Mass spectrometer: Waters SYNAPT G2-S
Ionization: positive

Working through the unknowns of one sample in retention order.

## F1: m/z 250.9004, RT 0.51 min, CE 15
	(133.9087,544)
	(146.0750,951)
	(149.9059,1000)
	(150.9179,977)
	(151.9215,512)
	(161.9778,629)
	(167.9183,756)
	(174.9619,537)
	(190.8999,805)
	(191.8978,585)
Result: Likely inorganic or metal-containing ion. A better scan would help confirm this. Estimated probability 0.78. The spectrum may be mixed.

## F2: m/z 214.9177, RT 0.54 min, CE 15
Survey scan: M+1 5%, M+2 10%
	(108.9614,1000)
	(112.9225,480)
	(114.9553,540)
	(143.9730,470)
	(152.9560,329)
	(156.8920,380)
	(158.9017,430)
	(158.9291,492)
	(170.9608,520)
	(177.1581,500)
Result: Likely inorganic or metal-containing ion. A better scan would help confirm this. Estimated probability 0.78.

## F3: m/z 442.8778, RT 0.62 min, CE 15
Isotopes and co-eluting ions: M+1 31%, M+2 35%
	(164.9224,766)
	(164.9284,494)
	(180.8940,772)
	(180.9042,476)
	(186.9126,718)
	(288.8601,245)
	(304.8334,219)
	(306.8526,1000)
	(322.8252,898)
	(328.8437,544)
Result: Likely inorganic or metal-containing ion. Estimated probability 0.80.
